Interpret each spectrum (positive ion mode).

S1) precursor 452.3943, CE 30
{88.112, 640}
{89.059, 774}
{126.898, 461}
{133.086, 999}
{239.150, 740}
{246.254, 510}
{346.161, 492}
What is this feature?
Ion formula probably C24H54NO6+. Class: Organooxygen compounds. Confidence 0.80. The spectrum may be mixed. RT 18.1 min.

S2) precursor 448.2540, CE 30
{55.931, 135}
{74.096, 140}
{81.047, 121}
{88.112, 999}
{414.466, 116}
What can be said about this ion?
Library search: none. Formula: undetermined. Fragments with one fitting formula: 88.112 C5H14N+, 74.096 C4H12N+. The spectrum may be mixed. RT 18.1 min.

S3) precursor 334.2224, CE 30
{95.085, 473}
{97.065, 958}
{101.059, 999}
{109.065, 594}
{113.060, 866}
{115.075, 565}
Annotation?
Ion C16H32NO6+, likely [M+NH4]+ of C16H28O6; structure open. Confidence 0.73. The spectrum may be mixed. RT 18.1 min.
Assigned peaks: m/z 115.075 C6H11O2+ | m/z 113.060 C6H9O2+ | m/z 109.065 C7H9O+ | m/z 101.059 C5H9O2+ | m/z 97.065 C6H9O+ | m/z 95.085 C7H11+

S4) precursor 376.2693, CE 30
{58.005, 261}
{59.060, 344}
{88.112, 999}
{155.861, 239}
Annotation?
Ion formula probably C19H38NO6+. This scan alone may not settle the call. Confidence 0.89. The spectrum may be mixed. RT 18.1 min.
Assigned peaks: m/z 88.112 C5H14N+

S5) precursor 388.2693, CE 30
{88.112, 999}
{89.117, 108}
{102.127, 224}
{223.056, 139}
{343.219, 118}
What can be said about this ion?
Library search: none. Ranked ion formulas (unconfirmed): C20H38NO6+ 0.60. If C20H38NO6+: assigned ions: 102.127 C6H16N+, 88.112 C5H14N+. The spectrum may be mixed. RT 18.1 min.

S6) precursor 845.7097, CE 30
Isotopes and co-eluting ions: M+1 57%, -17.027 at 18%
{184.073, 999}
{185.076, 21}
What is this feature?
Ion formula probably C48H98N2O7P+. Confidence 0.71. RT 18.1 min.
Assigned peaks: m/z 184.073 C5H15NO4P+

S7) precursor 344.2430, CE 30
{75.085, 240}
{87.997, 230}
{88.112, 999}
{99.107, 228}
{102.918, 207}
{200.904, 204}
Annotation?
The ion is C18H34NO5+. This scan alone may not settle the call. Some main peaks are unassigned, so the spectrum may be mixed. The spectrum may be mixed. RT 18.1 min.

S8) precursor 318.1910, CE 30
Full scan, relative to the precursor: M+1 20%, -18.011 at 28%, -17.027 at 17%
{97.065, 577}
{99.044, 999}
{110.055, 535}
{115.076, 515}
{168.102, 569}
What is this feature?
Ion formula probably C15H28NO6+. This scan alone may not settle the call. Confidence 0.83. RT 18.1 min.
Assigned peaks: m/z 168.102 C9H14NO2+ (C6H14O4 lost) | m/z 115.076 C6H11O2+ | m/z 99.044 C5H7O2+ | m/z 97.065 C6H9O+

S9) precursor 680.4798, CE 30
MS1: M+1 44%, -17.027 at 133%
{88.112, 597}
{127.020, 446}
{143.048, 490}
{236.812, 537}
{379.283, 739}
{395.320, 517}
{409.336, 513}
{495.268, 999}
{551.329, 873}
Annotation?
The ion is C42H67NO4P+. Another ion of the same compound would help confirm this. RT 18.1 min.

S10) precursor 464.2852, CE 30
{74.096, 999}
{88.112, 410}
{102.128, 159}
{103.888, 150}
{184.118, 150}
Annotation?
Ion formula probably C22H42NO9+. Another ion of the same compound would help confirm this. Confidence 0.79. The spectrum may be mixed. RT 18.1 min.
Assigned peaks: m/z 102.128 C6H16N+ | m/z 88.112 C5H14N+ | m/z 74.096 C4H12N+

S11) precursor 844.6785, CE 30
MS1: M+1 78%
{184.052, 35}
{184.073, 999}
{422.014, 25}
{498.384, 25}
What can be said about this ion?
Ion C48H95NO8P+, likely [M+H]+ of C48H94NO8P; structure open. Class: Glycerophospholipids. Confidence 0.89. RT 18.1 min.
Assigned peaks: m/z 184.073 C5H15NO4P+

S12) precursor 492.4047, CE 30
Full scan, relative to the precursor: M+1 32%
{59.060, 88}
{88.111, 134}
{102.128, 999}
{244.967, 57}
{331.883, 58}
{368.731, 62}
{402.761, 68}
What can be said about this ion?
Ion formula probably C30H54NO4+. Confidence 0.65. RT 18.1 min.
Assigned peaks: m/z 102.128 C6H16N+ | m/z 88.111 C5H14N+

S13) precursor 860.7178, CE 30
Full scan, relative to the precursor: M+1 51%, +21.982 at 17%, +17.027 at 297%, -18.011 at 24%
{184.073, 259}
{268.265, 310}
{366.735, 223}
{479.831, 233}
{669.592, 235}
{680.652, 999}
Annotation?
Probably HexCer 43:0;O4, C49H97NO10, as [M+H]+. Confidence 0.89. RT 18.1 min.
Assigned peaks: m/z 680.652 C43H86NO4+ (C6H12O6 lost) | m/z 184.073 C9H12O4+•

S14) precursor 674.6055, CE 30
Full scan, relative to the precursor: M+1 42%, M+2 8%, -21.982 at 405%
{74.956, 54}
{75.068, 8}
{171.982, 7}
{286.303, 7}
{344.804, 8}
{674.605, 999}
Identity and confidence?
The ion is C41H81NNaO4+. Another ion of the same compound would help confirm this. RT 18.1 min.

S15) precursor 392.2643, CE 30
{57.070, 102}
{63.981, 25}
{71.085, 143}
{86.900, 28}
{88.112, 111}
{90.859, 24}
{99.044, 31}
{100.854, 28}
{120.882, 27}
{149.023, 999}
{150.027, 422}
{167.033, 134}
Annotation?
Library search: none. Formula: undetermined. Fragments with one fitting formula: 88.112 C5H14N+, 71.085 C5H11+, 57.070 C4H9+. The spectrum may be mixed. RT 18.1 min.

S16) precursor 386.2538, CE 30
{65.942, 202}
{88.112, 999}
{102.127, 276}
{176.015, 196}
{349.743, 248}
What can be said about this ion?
Ion formula probably C20H36NO6+. This scan alone may not settle the call. Confidence 0.88. The spectrum may be mixed. RT 18.1 min.
Assigned peaks: m/z 102.127 C6H16N+ | m/z 88.112 C5H14N+

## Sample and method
Sample origin: Caenorhabditis elegans
MS platform: Thermo Orbitrap ID-X Tribrid
Medium: NGM plates with OP50, 51 mM NaCl
Genotype: osm-8(dr170) mutant
Material: whole worms (day 1 adults)
Time: day 1 adult
Method: positive mode lipidomics, C18
Sample: sample source: C.Elegans tissue
Data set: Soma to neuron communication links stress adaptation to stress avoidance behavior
